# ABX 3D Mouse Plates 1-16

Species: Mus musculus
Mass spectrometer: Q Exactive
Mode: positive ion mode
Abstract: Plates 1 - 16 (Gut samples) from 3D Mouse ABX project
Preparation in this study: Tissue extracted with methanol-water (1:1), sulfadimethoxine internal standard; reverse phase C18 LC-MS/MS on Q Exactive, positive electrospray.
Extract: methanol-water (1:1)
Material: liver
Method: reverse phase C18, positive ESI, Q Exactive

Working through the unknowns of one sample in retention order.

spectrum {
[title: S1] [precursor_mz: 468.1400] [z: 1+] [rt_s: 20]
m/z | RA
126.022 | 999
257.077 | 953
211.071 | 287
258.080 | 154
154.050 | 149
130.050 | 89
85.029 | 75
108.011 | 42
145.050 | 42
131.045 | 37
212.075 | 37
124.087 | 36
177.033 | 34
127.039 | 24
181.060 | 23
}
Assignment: Small ions: 154.050 C7H8NO3+, 130.050 C5H8NO3+, 85.029 C4H5O2+.

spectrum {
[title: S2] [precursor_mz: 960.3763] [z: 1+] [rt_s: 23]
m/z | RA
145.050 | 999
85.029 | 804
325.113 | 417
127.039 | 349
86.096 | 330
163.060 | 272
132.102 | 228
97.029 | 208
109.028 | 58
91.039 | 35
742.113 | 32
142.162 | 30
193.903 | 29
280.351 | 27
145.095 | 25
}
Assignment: Small ions: 163.060 C6H11O5+, 145.050 C6H9O4+, 132.102 C6H14NO2+, 127.039 C6H7O3+, 109.028 C6H5O2+, 97.029 C5H5O2+, 86.096 C5H12N+, 85.029 C4H5O2+. Commonly read as 163.060 (hexose oxonium), 86.096 (leucine or isoleucine immonium), though other structures fit.

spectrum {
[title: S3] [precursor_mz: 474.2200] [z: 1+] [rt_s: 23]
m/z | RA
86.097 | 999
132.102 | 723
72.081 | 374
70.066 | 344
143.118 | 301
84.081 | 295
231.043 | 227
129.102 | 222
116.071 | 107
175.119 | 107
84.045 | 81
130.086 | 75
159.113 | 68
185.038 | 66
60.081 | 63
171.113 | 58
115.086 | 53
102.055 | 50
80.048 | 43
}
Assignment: Best ion formula, uncertain: C19H32N5O9+. Another ion of the same compound would help confirm this.
Peaks:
- 60.081 C3H10N+
- 70.066 C4H8N+
- 72.081 C4H10N+
- 84.045 C4H6NO+
- 84.081 C5H10N+
- 86.097 C5H12N+
- 102.055 C4H8NO2+
- 115.086 C5H11N2O+
- 116.071 C5H10NO2+
- 129.102 C6H13N2O+
- 130.086 C6H12NO2+
- 132.102 C6H14NO2+
- 143.118 C7H15N2O+
- 159.113 C7H15N2O2+
- 171.113 C8H15N2O2+
- 175.119 C6H15N4O2+

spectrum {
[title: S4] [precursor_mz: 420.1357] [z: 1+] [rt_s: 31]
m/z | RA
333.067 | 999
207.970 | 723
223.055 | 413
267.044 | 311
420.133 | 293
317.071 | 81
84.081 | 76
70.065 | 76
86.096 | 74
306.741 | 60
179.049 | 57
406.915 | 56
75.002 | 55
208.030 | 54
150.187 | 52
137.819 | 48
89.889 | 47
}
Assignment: Best ion formula, uncertain: C17H23N3NaO8+. Another ion of the same compound would help confirm this.

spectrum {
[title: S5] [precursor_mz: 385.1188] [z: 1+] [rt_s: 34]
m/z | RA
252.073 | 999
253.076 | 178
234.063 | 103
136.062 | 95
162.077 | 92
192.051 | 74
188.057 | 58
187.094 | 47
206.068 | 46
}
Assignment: [M+H]+ of C14H17N5O8, probably S-N6-succinyladenosine, O=C(O)CC(Nc1ncnc2c1ncn2C1OC(CO)C(O)C1O)C(=O)O. The selected precursor is its M+1 isotope peak.

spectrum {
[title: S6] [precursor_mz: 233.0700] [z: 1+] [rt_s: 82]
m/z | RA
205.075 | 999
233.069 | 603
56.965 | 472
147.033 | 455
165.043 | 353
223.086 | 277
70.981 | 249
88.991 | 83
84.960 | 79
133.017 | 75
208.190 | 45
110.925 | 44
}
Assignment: Reads as calcium adduct ion (CaC8H17O5+).

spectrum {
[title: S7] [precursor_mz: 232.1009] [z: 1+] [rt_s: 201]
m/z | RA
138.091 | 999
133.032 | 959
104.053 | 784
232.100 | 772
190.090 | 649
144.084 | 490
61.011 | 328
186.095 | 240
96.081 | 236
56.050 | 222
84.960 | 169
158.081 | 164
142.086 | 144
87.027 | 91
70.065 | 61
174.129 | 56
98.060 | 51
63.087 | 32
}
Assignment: C10H18NO3S+; most likely C10H17NO3S as [M+H]+. No structure assigned. Likely class: Carboxylic acids and derivatives.
Peaks:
- 56.050 C3H6N+ (C7H12O3S lost)
- 61.011 C2H5S+ (C8H13NO3 lost)
- 70.065 C4H8N+ (C6H10O3S lost)
- 87.027 C4H7S+ (C6H11NO3 lost)
- 96.081 C6H10N+ (C4H8O3S lost)
- 98.060 C5H8NO+ (C5H10O2S lost)
- 104.053 C4H10NS+ (C6H8O3 lost)
- 133.032 C5H9O2S+ (C5H9NO lost)
- 138.091 C8H12NO+ (C2H6O2S lost)
- 142.086 C7H12NO2+ (C3H6OS lost)
- 144.084 C7H14NS+ (C3H4O3 lost)
- 158.081 C7H12NO3+ (C3H6S lost)
- 186.095 C9H16NOS+ (CH2O2 lost)
- 190.090 C8H16NO2S+ (C2H2O lost)
- 232.100 precursor
Structure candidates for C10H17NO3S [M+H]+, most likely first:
- CSCCC(NC(C)=CC(C)=O)C(=O)O (in silico), p=0.19
- other, p=0.81

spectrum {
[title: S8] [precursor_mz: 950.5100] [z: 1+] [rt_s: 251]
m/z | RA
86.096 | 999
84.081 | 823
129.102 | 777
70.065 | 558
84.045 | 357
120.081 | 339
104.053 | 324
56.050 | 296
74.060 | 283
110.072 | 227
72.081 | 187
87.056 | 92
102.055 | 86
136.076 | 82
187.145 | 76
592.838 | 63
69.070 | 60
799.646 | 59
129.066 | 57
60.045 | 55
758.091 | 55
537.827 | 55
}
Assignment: Small ions: 136.076 C8H10NO+, 129.102 C6H13N2O+, 129.066 C5H9N2O2+, 120.081 C8H10N+, 110.072 C5H8N3+, 102.055 C4H8NO2+, 87.056 C3H7N2O+, 86.096 C5H12N+, 84.081 C5H10N+, 84.045 C4H6NO+, 74.060 C3H8NO+, 72.081 C4H10N+, 70.065 C4H8N+, 69.070 C5H9+, 60.045 C2H6NO+, 56.050 C3H6N+. Commonly read as 120.081 (phenylalanine immonium), 110.072 (histidine immonium), 86.096 (leucine or isoleucine immonium), though other structures fit.

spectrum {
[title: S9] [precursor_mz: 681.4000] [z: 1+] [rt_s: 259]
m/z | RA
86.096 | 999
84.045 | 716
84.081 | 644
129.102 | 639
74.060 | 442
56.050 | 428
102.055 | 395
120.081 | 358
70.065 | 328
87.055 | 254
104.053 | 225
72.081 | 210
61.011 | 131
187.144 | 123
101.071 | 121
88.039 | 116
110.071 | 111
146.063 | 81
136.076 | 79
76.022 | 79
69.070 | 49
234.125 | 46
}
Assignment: Small ions: 136.076 C8H10NO+, 129.102 C6H13N2O+, 120.081 C8H10N+, 110.071 C5H8N3+, 102.055 C4H8NO2+, 101.071 C4H9N2O+, 88.039 C3H6NO2+, 87.055 C3H7N2O+, 86.096 C5H12N+, 84.081 C5H10N+, 84.045 C4H6NO+, 74.060 C3H8NO+, 72.081 C4H10N+, 70.065 C4H8N+, 56.050 C3H6N+. Commonly read as 120.081 (phenylalanine immonium), 86.096 (leucine or isoleucine immonium), 84.081 (lysine or pipecolate immonium), though other structures fit.

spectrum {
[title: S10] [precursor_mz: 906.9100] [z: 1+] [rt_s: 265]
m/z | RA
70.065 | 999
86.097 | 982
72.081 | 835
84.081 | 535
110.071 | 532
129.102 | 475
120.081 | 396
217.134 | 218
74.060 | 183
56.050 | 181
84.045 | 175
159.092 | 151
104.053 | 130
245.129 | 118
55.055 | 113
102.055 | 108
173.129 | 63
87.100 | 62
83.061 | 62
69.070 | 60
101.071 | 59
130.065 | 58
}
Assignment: Small ions: 173.129 C8H17N2O2+, 159.092 C10H11N2+, 130.065 C9H8N+, 129.102 C6H13N2O+, 120.081 C8H10N+, 110.071 C5H8N3+, 102.055 C4H8NO2+, 101.071 C4H9N2O+, 86.097 C5H12N+, 84.081 C5H10N+, 84.045 C4H6NO+, 83.061 C4H7N2+, 74.060 C3H8NO+, 72.081 C4H10N+, 70.065 C4H8N+, 69.070 C5H9+, 56.050 C3H6N+, 55.055 C4H7+. Commonly read as 159.092 (tryptophan immonium), 120.081 (phenylalanine immonium), 110.071 (histidine immonium), though other structures fit.

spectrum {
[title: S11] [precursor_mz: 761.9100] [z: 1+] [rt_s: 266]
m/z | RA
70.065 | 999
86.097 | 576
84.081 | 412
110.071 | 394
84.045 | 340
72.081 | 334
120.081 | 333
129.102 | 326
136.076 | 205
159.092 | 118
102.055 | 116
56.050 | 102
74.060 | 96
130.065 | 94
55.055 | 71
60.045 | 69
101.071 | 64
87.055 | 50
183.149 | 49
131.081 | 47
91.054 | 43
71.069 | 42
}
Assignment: Small ions: 159.092 C10H11N2+, 136.076 C8H10NO+, 130.065 C9H8N+, 129.102 C6H13N2O+, 120.081 C8H10N+, 110.071 C5H8N3+, 102.055 C4H8NO2+, 101.071 C4H9N2O+, 86.097 C5H12N+, 84.081 C5H10N+, 84.045 C4H6NO+, 74.060 C3H8NO+, 72.081 C4H10N+, 70.065 C4H8N+, 60.045 C2H6NO+, 56.050 C3H6N+, 55.055 C4H7+. Commonly read as 136.076 (tyrosine immonium), 120.081 (phenylalanine immonium), 110.071 (histidine immonium), though other structures fit.

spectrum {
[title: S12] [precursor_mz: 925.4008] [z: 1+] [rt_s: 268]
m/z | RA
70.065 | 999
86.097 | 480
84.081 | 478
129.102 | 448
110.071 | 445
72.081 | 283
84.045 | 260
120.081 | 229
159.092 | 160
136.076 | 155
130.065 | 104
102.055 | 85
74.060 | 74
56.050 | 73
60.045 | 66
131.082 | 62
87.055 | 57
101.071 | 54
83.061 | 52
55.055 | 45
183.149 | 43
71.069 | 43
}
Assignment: Small ions: 159.092 C10H11N2+, 136.076 C8H10NO+, 131.082 C5H11N2O2+, 130.065 C9H8N+, 129.102 C6H13N2O+, 120.081 C8H10N+, 110.071 C5H8N3+, 102.055 C4H8NO2+, 101.071 C4H9N2O+, 87.055 C3H7N2O+, 86.097 C5H12N+, 84.081 C5H10N+, 84.045 C4H6NO+, 83.061 C4H7N2+, 74.060 C3H8NO+, 72.081 C4H10N+, 70.065 C4H8N+, 60.045 C2H6NO+, 56.050 C3H6N+. Commonly read as 159.092 (tryptophan immonium), 136.076 (tyrosine immonium), 120.081 (phenylalanine immonium), though other structures fit.

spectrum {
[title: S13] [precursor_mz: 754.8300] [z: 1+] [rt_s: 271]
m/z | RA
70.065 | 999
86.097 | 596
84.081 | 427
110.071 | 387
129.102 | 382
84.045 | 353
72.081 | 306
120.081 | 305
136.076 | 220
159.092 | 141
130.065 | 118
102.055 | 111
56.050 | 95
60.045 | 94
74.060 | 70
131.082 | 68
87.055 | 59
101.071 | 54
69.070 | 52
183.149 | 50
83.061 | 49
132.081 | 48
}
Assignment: Small ions: 159.092 C10H11N2+, 136.076 C8H10NO+, 131.082 C5H11N2O2+, 130.065 C9H8N+, 129.102 C6H13N2O+, 120.081 C8H10N+, 110.071 C5H8N3+, 102.055 C4H8NO2+, 101.071 C4H9N2O+, 87.055 C3H7N2O+, 86.097 C5H12N+, 84.081 C5H10N+, 84.045 C4H6NO+, 74.060 C3H8NO+, 72.081 C4H10N+, 70.065 C4H8N+, 69.070 C5H9+, 60.045 C2H6NO+, 56.050 C3H6N+. Commonly read as 136.076 (tyrosine immonium), 120.081 (phenylalanine immonium), 110.071 (histidine immonium), though other structures fit.

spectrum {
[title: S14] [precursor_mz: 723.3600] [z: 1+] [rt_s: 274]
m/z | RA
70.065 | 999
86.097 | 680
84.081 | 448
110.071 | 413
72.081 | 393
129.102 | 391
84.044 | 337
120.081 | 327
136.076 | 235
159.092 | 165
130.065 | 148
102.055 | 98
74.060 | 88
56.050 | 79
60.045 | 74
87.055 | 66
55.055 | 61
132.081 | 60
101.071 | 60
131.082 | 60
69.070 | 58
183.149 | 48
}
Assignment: Formula candidates: C38H51N4O10+ 0.10. Small ions: 159.092 C10H11N2+, 136.076 C8H10NO+, 132.081 C9H10N+, 131.082 C5H11N2O2+, 130.065 C9H8N+, 129.102 C6H13N2O+, 120.081 C8H10N+, 110.071 C5H8N3+, 102.055 C4H8NO2+, 101.071 C4H9N2O+, 87.055 C3H7N2O+, 86.097 C5H12N+, 84.081 C5H10N+, 84.044 C4H6NO+, 74.060 C3H8NO+, 72.081 C4H10N+, 70.065 C4H8N+, 69.070 C5H9+, 60.045 C2H6NO+, 56.050 C3H6N+, 55.055 C4H7+. Commonly read as 159.092 (tryptophan immonium), 136.076 (tyrosine immonium), 120.081 (phenylalanine immonium), though other structures fit.

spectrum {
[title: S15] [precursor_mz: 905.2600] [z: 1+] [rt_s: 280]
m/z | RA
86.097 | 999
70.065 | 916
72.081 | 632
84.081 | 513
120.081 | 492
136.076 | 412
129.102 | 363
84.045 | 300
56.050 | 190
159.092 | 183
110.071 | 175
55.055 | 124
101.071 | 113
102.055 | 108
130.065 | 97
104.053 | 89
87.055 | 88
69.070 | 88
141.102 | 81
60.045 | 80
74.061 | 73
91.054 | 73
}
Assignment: Small ions: 159.092 C10H11N2+, 141.102 C7H13N2O+, 136.076 C8H10NO+, 130.065 C9H8N+, 129.102 C6H13N2O+, 120.081 C8H10N+, 110.071 C5H8N3+, 102.055 C4H8NO2+, 101.071 C4H9N2O+, 91.054 C7H7+, 87.055 C3H7N2O+, 86.097 C5H12N+, 84.081 C5H10N+, 84.045 C4H6NO+, 74.061 C3H8NO+, 72.081 C4H10N+, 70.065 C4H8N+, 69.070 C5H9+, 60.045 C2H6NO+, 56.050 C3H6N+, 55.055 C4H7+. Commonly read as 159.092 (tryptophan immonium), 136.076 (tyrosine immonium), 120.081 (phenylalanine immonium), though other structures fit.

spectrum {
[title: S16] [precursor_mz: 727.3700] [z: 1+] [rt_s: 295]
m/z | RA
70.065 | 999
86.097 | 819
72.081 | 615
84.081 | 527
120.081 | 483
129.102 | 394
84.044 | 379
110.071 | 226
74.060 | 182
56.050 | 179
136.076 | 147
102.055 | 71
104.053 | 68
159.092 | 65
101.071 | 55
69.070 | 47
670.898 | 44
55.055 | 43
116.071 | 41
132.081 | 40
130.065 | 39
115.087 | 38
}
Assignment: Formula candidates: C42H55N4O3S2+ 0.25. Small ions: 159.092 C10H11N2+, 136.076 C8H10NO+, 129.102 C6H13N2O+, 120.081 C8H10N+, 110.071 C5H8N3+, 102.055 C4H8NO2+, 101.071 C4H9N2O+, 86.097 C5H12N+, 84.081 C5H10N+, 84.044 C4H6NO+, 74.060 C3H8NO+, 72.081 C4H10N+, 70.065 C4H8N+, 56.050 C3H6N+. Commonly read as 120.081 (phenylalanine immonium), 110.071 (histidine immonium), 86.097 (leucine or isoleucine immonium), though other structures fit.

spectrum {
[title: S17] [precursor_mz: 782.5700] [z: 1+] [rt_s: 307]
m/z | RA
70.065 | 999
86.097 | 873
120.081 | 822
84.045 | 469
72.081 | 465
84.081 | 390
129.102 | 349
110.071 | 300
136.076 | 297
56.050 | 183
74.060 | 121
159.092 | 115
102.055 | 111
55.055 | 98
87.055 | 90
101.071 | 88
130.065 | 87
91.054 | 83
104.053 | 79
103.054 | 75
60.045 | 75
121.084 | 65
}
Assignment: Small ions: 159.092 C10H11N2+, 136.076 C8H10NO+, 130.065 C9H8N+, 129.102 C6H13N2O+, 120.081 C8H10N+, 110.071 C5H8N3+, 103.054 C8H7+, 102.055 C4H8NO2+, 101.071 C4H9N2O+, 91.054 C7H7+, 87.055 C3H7N2O+, 86.097 C5H12N+, 84.081 C5H10N+, 84.045 C4H6NO+, 74.060 C3H8NO+, 72.081 C4H10N+, 70.065 C4H8N+, 60.045 C2H6NO+, 56.050 C3H6N+, 55.055 C4H7+. Commonly read as 136.076 (tyrosine immonium), 120.081 (phenylalanine immonium), 110.071 (histidine immonium), though other structures fit.

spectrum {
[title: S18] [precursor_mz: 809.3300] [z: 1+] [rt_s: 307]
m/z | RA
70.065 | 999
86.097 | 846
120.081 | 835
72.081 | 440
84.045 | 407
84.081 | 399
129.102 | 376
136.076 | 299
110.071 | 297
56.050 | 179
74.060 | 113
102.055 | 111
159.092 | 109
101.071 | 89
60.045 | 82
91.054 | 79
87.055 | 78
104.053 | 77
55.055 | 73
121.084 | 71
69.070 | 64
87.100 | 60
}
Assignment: Small ions: 159.092 C10H11N2+, 136.076 C8H10NO+, 129.102 C6H13N2O+, 120.081 C8H10N+, 110.071 C5H8N3+, 102.055 C4H8NO2+, 101.071 C4H9N2O+, 91.054 C7H7+, 87.055 C3H7N2O+, 86.097 C5H12N+, 84.081 C5H10N+, 84.045 C4H6NO+, 74.060 C3H8NO+, 72.081 C4H10N+, 70.065 C4H8N+, 69.070 C5H9+, 60.045 C2H6NO+, 56.050 C3H6N+, 55.055 C4H7+. Commonly read as 136.076 (tyrosine immonium), 120.081 (phenylalanine immonium), 110.071 (histidine immonium), though other structures fit.

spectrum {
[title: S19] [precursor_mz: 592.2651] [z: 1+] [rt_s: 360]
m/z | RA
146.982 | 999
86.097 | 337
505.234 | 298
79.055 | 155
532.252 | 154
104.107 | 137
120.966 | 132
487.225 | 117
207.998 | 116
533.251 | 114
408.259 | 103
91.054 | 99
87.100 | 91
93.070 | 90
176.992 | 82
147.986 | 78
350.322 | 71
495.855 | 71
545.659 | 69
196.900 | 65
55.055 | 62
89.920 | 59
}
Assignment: A weak lead: LPS 22:6, C28H44NO9P, [M+Na]+.
Peaks:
- 55.055 C4H7+
- 79.055 C6H7+
- 86.097 C5H12N+
- 91.054 C7H7+
- 93.070 C7H9+
- 104.107 C5H14NO+
- 146.982 C2H5NaO4P+
- 176.992 C3H7NaO5P+
- 207.998 C3H8NNaO6P+
- 487.225 C27H36O6P+ (CH8NNaO3 lost)
- 533.251 C26H41NNaO7P+•

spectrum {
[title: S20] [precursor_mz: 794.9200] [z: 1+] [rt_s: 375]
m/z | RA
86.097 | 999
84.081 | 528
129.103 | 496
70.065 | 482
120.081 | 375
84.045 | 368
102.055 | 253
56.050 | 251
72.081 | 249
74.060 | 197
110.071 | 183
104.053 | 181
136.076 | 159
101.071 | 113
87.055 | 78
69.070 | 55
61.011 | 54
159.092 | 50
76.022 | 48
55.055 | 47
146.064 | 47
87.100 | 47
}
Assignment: Small ions: 136.076 C8H10NO+, 129.103 C6H13N2O+, 120.081 C8H10N+, 110.071 C5H8N3+, 102.055 C4H8NO2+, 101.071 C4H9N2O+, 87.055 C3H7N2O+, 86.097 C5H12N+, 84.081 C5H10N+, 84.045 C4H6NO+, 74.060 C3H8NO+, 72.081 C4H10N+, 70.065 C4H8N+, 69.070 C5H9+, 56.050 C3H6N+. Commonly read as 136.076 (tyrosine immonium), 120.081 (phenylalanine immonium), 110.071 (histidine immonium), though other structures fit.

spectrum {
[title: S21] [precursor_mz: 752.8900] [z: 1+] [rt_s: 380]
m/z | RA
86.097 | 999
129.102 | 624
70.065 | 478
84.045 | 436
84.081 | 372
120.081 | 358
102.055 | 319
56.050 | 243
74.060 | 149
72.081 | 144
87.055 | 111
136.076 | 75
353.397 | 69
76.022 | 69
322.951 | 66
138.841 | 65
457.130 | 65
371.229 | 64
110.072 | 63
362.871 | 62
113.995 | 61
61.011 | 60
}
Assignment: Small ions: 136.076 C8H10NO+, 129.102 C6H13N2O+, 120.081 C8H10N+, 110.072 C5H8N3+, 102.055 C4H8NO2+, 87.055 C3H7N2O+, 86.097 C5H12N+, 84.081 C5H10N+, 84.045 C4H6NO+, 74.060 C3H8NO+, 72.081 C4H10N+, 70.065 C4H8N+, 56.050 C3H6N+. Commonly read as 120.081 (phenylalanine immonium), 86.097 (leucine or isoleucine immonium), 84.081 (lysine or pipecolate immonium), though other structures fit.

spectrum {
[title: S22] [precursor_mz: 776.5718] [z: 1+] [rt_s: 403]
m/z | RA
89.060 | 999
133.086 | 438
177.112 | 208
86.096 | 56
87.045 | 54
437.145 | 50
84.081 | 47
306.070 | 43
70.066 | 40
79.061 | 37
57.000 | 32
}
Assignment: Best ion formula, uncertain: C38H82NO14+.
Peaks:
- 87.045 C4H7O2+
- 89.060 C4H9O2+
- 133.086 C6H13O3+
- 177.112 C8H17O4+
Structure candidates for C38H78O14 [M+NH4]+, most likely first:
- CCCCCCCCCCCCOCCOCCOCCOCCOCCOCCOCCOCCOCCOCCOCCOCCOCCO, p=0.46
- other, p=0.54
